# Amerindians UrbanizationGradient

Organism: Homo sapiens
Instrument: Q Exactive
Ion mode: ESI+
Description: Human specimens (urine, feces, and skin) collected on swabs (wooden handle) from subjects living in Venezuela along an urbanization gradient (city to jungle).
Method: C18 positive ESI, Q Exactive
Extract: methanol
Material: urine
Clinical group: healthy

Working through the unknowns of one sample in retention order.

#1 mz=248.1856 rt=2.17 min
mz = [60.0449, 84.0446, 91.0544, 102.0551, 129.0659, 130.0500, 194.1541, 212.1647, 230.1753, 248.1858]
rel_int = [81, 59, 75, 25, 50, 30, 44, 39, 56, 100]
A weak lead: SPB 12:1;O4, C12H25NO4, [M+H]+. (p = 0.56).
Peak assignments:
- 248.1858: C12H26NO4+ (precursor)
- 230.1753: C12H24NO3+ loss of H2O
- 212.1647: C12H22NO2+ loss of 2 H2O
- 194.1541: C12H20NO+ loss of 3 H2O
- 130.0500: C5H8NO3+
- 102.0551: C4H8NO2+
- 91.0544: C7H7+
- 84.0446: C4H6NO+
- 60.0449: C2H6NO+

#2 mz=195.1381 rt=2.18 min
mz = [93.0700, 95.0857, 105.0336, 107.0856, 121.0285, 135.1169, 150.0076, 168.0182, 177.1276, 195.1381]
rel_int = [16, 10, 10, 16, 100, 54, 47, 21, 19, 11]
Ion C12H19O2+, likely [M+H]+ of C12H18O2; structure open. Much of the strong signal is not assigned to this ion.

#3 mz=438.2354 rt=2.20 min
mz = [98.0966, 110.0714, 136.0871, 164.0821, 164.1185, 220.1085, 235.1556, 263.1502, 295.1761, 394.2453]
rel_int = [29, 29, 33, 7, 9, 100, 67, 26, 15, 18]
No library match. Formula candidates: C20H32N5O6+, score 0.16. Losses from the precursor: CO2 to 394.2453, C8H13NO5 to 235.1556. Low-mass fragments fit 136.0871 C7H10N3+, 110.0714 C5H8N3+, 98.0966 C6H12N+.

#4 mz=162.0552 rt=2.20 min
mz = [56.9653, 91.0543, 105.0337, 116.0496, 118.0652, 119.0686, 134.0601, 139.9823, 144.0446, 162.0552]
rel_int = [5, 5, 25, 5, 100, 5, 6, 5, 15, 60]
[M+H]+ of C9H7NO2; a weak lead is Indole-3-carboxylic acid, O=C(O)c1c[nH]c2ccccc12 or something close to it. Likely class: Indoles and derivatives. (p = 0.52).
Peak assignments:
- 162.0552: C9H8NO2+ (precursor)
- 144.0446: C9H6NO+ loss of H2O
- 134.0601: C8H8NO+ loss of CO
- 118.0652: C8H8N+ loss of CO2
- 116.0496: C8H6N+ loss of CH2O2
- 105.0337: C7H5O+ loss of C2H3NO
- 91.0543: C7H7+ loss of C2HNO2

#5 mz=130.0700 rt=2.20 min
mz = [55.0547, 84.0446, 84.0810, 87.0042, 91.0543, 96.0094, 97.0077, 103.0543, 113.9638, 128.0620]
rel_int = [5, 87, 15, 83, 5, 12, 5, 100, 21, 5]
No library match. No confident formula. Low-mass fragments fit 84.0810 C5H10N+, 55.0547 C4H7+.

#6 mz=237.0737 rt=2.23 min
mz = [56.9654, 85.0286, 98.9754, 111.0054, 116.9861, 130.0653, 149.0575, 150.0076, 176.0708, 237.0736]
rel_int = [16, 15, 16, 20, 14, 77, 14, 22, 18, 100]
Tentative composition C10H14NaO5+. This spectrum alone may not be enough to confirm it.

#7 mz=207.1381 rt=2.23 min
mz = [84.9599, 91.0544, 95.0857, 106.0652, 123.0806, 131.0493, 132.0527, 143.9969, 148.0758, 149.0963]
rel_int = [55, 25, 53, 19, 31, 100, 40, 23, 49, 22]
Composition C13H19O2+; not identified further. A better scan would help confirm this. Much of the strong signal is not assigned to this ion.

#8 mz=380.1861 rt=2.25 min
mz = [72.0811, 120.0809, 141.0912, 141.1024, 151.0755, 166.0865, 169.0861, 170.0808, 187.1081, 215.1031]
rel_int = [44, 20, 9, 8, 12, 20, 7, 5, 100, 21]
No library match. Formula candidates: C15H30N3O6S+, score 0.09. Low-mass fragments fit 120.0809 C8H10N+, 72.0811 C4H10N+.

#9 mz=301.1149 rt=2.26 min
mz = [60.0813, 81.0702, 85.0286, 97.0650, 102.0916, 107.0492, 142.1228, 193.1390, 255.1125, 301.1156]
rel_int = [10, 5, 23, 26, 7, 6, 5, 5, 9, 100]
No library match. Formula candidates: C11H17N4O6+, score 0.70. Top candidate: [M+H]+ of C11H16N4O6. Under C11H17N4O6+: main product ions: 142.1228 C8H16NO+, 107.0492 C7H7O+, 102.0916 C5H12NO+, 97.0650 C6H9O+, 85.0286 C4H5O2+, 81.0702 C6H9+, 60.0813 C3H10N+.

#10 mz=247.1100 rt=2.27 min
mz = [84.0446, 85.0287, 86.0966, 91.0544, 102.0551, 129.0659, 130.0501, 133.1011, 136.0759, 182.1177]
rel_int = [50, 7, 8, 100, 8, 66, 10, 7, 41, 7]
Ion C13H15N2O3+, likely [M+H]+ of C13H14N2O3; structure open. (p = 0.82).
Peak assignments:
- 136.0759: C8H10NO+
- 133.1011: C10H13+
- 130.0501: C5H8NO3+
- 129.0659: C5H9N2O2+
- 102.0551: C4H8NO2+
- 91.0544: C7H7+
- 85.0287: C4H5O2+
- 84.0446: C4H6NO+

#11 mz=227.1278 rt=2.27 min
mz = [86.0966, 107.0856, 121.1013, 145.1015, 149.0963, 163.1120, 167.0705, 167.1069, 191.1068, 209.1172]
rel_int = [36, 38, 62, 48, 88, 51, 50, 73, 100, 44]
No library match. No confident formula. Losses from the precursor: H2O to 209.1172, 2 H2O to 191.1068, C2H4O2 to 167.1069, CH2O2 + H2O to 163.1120. Low-mass fragments fit 163.1120 C11H15O+, 149.0963 C10H13O+, 121.1013 C9H13+, 107.0856 C8H11+, 86.0966 C5H12N+.

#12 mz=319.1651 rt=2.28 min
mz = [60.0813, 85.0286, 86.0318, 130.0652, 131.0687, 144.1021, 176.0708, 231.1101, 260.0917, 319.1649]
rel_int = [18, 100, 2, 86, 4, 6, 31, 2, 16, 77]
Tentatively C[N+](C)(C)CC(CC(=O)[O-])OC(=O)Cc1c[nH]c2ccccc12 (C17H22N2O4, [M+H]+). Likely class: Indoles and derivatives. (p = 0.63).
Peak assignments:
- 319.1649: C17H23N2O4+ (precursor)
- 260.0917: C14H14NO4+ loss of C3H9N
- 176.0708: C10H10NO2+
- 144.1021: C7H14NO2+
- 130.0652: C9H8N+
- 85.0286: C4H5O2+
- 60.0813: C3H10N+
Candidates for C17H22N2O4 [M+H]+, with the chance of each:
- C[N+](C)(C)CC(CC(=O)[O-])OC(=O)Cc1c[nH]c2ccccc12: 63%
- something else: 37%

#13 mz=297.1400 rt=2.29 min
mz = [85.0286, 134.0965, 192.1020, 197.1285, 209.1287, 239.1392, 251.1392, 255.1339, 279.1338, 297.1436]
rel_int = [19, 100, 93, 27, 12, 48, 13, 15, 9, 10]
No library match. No confident formula. Low-mass fragments fit 134.0965 C9H12N+, 85.0286 C4H5O2+.

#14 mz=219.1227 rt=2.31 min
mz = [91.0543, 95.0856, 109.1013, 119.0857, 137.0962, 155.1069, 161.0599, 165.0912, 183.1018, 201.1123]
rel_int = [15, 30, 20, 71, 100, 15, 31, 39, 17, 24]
[M+H]+ of C10H18O5; a weak lead is 4-hydroxydecanedioic acid, O=C(O)CCCCCC(O)CCC(=O)O or something close to it. Likely class: Hydroxy acids and derivatives. (p = 0.67).
Peak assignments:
- 201.1123: C10H17O4+ loss of H2O
- 183.1018: C10H15O3+ loss of 2 H2O
- 165.0912: C10H13O2+ loss of 3 H2O
- 155.1069: C9H15O2+ loss of CH2O2 + H2O
- 137.0962: C9H13O+ loss of CH6O4
- 119.0857: C9H11+
- 109.1013: C8H13+
- 95.0856: C7H11+
- 91.0543: C7H7+
Candidates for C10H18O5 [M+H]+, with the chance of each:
- Hydroxysebacic acid, O=C(O)CCCCCCC(O)CC(=O)O: 30%
- 4-hydroxydecanedioic acid, O=C(O)CCCCCC(O)CCC(=O)O: 5%
- 5-Hydroxysebacate, O=C(O)CCCCC(O)CCCC(=O)O: 5%
- 2-Hydroxydecanedioic acid, O=C(O)CCCCCCCC(O)C(=O)O: 3%
- something else: 57%

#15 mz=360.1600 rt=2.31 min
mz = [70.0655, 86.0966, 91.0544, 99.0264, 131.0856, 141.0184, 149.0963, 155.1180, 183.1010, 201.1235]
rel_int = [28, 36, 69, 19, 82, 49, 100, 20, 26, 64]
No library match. No confident formula. Low-mass fragments fit 149.0963 C10H13O+, 131.0856 C10H11+, 91.0544 C7H7+, 86.0966 C5H12N+, 70.0655 C4H8N+.
